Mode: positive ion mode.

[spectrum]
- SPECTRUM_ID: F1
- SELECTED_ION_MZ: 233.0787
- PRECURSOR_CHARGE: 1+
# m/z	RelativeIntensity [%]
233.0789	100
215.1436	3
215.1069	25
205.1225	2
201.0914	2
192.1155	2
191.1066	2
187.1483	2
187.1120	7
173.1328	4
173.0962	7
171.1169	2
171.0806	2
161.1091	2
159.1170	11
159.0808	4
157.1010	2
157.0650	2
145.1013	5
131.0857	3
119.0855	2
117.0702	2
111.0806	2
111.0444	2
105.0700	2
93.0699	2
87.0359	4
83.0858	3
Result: Low-mass fragments fit 157.1010 C12H13+, 131.0857 C10H11+, 119.0855 C9H11+, 117.0702 C9H9+, 111.0806 C7H11O+, 111.0444 C6H7O2+, 105.0700 C8H9+, 93.0699 C7H9+, 83.0858 C6H11+. RT 7.6 min.

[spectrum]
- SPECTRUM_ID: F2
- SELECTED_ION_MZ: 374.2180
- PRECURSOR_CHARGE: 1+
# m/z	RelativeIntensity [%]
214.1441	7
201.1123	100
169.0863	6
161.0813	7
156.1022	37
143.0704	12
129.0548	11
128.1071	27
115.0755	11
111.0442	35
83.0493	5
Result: Low-mass fragments fit 169.0863 C9H13O3+, 161.0813 C7H13O4+, 156.1022 C8H14NO2+, 143.0704 C7H11O3+, 129.0548 C6H9O3+, 128.1071 C7H14NO+, 115.0755 C6H11O2+, 111.0442 C6H7O2+, 83.0493 C5H7O+. RT 7.6 min.

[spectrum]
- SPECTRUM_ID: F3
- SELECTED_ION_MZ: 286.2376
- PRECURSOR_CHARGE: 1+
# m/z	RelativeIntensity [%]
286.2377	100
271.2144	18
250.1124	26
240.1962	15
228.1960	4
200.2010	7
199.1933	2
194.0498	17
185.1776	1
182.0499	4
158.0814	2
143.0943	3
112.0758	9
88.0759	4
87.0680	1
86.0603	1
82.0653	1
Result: Low-mass fragments fit 158.0814 C7H12NO3+, 112.0758 C6H10NO+, 88.0759 C4H10NO+, 82.0653 C5H8N+. RT 7.6 min.

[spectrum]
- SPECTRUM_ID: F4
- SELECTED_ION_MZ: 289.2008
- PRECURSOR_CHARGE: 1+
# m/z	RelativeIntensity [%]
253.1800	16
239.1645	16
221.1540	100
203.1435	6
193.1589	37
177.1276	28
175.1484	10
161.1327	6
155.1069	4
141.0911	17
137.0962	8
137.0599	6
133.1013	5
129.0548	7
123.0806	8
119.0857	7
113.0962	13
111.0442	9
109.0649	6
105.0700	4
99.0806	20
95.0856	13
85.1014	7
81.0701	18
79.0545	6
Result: Low-mass fragments fit 141.0911 C8H13O2+, 129.0548 C6H9O3+, 113.0962 C7H13O+, 99.0806 C6H11O+, 95.0856 C7H11+, 85.1014 C6H13+, 81.0701 C6H9+, 79.0545 C6H7+. RT 7.6 min.

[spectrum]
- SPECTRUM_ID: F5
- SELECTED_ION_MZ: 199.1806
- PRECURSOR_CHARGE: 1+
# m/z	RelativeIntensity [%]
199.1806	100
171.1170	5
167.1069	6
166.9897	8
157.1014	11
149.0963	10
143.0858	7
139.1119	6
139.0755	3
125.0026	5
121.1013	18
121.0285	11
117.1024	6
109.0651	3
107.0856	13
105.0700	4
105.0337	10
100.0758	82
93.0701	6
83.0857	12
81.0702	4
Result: Low-mass fragments fit 139.1119 C9H15O+, 117.1024 C5H13N2O+, 100.0758 C5H10NO+, 83.0857 C6H11+. RT 7.6 min.

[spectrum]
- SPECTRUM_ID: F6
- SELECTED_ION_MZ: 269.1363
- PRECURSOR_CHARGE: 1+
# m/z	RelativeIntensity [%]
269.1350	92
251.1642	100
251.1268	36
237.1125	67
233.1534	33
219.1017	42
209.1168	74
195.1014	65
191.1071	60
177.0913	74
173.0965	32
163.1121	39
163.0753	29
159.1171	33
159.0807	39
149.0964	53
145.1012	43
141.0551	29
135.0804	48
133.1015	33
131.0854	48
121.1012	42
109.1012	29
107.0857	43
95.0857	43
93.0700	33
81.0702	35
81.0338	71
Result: Low-mass fragments fit 159.1171 C12H15+, 145.1012 C11H13+, 133.1015 C10H13+, 131.0854 C10H11+, 109.1012 C8H13+, 107.0857 C8H11+, 95.0857 C7H11+, 93.0700 C7H9+, 81.0702 C6H9+. RT 7.7 min.

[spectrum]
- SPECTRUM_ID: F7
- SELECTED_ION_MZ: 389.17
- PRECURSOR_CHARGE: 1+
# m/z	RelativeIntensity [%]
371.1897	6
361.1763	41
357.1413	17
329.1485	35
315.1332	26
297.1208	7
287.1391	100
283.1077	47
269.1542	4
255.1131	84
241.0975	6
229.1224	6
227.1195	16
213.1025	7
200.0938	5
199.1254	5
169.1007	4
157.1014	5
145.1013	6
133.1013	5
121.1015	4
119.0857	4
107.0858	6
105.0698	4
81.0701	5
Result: Low-mass fragments fit 145.1013 C11H13+, 107.0858 C8H11+. RT 7.7 min.

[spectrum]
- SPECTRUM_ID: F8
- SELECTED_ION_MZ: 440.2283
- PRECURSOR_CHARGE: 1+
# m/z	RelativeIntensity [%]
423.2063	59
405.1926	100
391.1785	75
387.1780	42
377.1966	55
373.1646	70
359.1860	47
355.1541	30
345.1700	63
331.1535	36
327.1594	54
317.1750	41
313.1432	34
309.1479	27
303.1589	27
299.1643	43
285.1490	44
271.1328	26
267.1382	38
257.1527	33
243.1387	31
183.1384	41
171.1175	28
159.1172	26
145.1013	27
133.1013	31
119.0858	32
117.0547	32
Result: Low-mass fragments fit 171.1175 C13H15+, 159.1172 C12H15+, 145.1013 C11H13+, 133.1013 C10H13+, 119.0858 C9H11+, 117.0547 C5H9O3+. RT 7.7 min.

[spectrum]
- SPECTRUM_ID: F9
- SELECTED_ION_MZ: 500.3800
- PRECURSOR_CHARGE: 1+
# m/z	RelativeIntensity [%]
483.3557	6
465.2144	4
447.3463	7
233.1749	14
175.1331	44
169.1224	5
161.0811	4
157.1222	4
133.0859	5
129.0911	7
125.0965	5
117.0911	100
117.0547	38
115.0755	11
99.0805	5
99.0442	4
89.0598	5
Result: Low-mass fragments fit 169.1224 C10H17O2+, 133.0859 C6H13O3+, 129.0911 C7H13O2+, 117.0911 C6H13O2+, 117.0547 C5H9O3+, 115.0755 C6H11O2+, 89.0598 C4H9O2+. RT 7.7 min.

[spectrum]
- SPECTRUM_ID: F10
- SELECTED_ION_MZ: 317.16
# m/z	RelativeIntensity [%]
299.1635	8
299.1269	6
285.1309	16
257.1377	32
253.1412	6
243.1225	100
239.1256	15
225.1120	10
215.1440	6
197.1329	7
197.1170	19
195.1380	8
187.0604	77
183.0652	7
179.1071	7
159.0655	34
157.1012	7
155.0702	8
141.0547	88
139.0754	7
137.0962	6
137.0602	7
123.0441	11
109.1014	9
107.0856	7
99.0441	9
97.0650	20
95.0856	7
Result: Low-mass fragments fit 159.0655 C7H11O4+, 155.0702 C8H11O3+, 141.0547 C7H9O3+, 139.0754 C8H11O2+, 137.0962 C9H13O+, 137.0602 C8H9O2+, 123.0441 C7H7O2+, 109.1014 C8H13+, 107.0856 C8H11+, 99.0441 C5H7O2+, 97.0650 C6H9O+, 95.0856 C7H11+. RT 7.7 min.

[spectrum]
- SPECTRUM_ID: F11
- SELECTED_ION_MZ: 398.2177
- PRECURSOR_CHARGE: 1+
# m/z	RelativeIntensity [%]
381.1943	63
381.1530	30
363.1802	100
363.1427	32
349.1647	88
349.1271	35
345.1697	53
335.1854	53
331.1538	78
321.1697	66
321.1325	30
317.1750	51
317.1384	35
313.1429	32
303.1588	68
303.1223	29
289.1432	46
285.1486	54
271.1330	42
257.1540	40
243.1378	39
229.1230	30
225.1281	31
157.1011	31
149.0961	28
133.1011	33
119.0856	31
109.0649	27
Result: Low-mass fragments fit 157.1011 C12H13+, 149.0961 C10H13O+, 133.1011 C10H13+, 119.0856 C9H11+, 109.0649 C7H9O+. RT 7.7 min.

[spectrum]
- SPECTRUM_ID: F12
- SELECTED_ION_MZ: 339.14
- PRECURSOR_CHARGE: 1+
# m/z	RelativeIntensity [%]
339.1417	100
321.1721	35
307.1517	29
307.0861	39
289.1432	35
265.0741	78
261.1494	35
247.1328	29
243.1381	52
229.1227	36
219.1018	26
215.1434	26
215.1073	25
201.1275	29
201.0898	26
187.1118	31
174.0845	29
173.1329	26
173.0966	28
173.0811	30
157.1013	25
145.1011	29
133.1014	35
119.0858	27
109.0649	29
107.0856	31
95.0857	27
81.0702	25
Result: Reads as calcium adduct ion (CaC17H28O2Cl+). RT 7.7 min.

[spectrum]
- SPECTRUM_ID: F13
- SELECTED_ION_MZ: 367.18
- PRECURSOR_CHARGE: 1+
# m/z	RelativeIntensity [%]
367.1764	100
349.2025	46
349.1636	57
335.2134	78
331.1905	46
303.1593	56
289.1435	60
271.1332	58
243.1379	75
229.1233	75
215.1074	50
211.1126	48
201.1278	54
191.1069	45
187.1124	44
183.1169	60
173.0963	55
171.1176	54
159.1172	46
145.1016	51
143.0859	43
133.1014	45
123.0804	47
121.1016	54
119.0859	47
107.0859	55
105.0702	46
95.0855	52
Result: Reads as calcium adduct ion (CaC18H31O5+). RT 7.8 min.

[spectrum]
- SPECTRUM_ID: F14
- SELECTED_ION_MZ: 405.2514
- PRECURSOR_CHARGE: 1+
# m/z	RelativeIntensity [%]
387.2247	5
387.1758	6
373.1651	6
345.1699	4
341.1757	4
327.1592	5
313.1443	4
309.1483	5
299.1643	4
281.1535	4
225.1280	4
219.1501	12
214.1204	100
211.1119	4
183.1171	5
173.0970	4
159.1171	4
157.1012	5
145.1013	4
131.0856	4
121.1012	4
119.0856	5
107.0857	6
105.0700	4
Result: Low-mass fragments fit 157.1012 C12H13+, 107.0857 C8H11+. RT 7.8 min.

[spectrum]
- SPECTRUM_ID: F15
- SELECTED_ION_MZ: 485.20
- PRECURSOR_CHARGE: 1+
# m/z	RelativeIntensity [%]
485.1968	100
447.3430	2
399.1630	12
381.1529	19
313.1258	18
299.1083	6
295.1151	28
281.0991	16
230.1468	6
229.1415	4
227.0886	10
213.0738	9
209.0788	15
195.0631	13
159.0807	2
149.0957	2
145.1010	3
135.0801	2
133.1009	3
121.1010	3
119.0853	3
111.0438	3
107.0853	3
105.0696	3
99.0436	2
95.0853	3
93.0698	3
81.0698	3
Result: Low-mass fragments fit 145.1010 C11H13+, 133.1009 C10H13+, 121.1010 C9H13+, 119.0853 C9H11+, 111.0438 C6H7O2+, 107.0853 C8H11+, 105.0696 C8H9+, 95.0853 C7H11+, 93.0698 C7H9+, 81.0698 C6H9+. RT 7.8 min.

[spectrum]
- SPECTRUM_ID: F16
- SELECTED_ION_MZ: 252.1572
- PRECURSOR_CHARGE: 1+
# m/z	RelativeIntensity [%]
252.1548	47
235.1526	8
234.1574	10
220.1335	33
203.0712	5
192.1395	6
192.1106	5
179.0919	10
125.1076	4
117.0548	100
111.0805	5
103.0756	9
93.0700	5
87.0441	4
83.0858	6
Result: Low-mass fragments fit 117.0548 C5H9O3+, 103.0756 C5H11O2+, 83.0858 C6H11+. RT 7.9 min.

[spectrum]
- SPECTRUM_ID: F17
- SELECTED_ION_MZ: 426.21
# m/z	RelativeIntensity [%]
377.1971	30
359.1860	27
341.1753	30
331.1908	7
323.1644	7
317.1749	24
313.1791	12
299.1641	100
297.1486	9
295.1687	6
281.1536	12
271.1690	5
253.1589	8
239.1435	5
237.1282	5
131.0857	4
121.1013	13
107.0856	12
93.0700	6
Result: Low-mass fragments fit 121.1013 C9H13+, 107.0856 C8H11+, 93.0700 C7H9+. RT 7.9 min.

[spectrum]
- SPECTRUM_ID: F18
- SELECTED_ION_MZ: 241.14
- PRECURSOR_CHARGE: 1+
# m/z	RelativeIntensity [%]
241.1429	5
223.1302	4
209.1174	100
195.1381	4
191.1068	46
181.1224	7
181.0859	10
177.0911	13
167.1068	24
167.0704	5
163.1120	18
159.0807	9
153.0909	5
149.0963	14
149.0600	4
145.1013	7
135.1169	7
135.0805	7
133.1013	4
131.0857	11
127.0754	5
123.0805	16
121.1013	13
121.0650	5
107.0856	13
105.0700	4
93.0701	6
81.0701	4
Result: Not annotated. RT 7.9 min.

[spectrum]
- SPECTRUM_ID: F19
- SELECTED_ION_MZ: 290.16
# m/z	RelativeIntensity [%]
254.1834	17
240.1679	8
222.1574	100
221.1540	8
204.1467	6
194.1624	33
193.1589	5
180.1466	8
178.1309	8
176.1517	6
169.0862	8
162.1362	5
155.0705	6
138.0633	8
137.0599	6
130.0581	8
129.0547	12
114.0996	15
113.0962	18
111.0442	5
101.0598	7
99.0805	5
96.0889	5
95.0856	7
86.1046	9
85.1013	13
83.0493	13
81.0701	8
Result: Low-mass fragments fit 169.0862 C9H13O3+, 155.0705 C8H11O3+, 129.0547 C6H9O3+, 113.0962 C7H13O+, 111.0442 C6H7O2+, 101.0598 C5H9O2+, 99.0805 C6H11O+, 95.0856 C7H11+, 85.1013 C6H13+, 83.0493 C5H7O+, 81.0701 C6H9+. RT 8.0 min.

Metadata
Source given for the study: environmental samples
Acquired on: Q Exactive
Sample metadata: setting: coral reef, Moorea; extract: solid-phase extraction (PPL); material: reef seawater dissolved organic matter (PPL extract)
Data set: Environmental Metabolomics from coral reef DOM from Moorea
MassIVE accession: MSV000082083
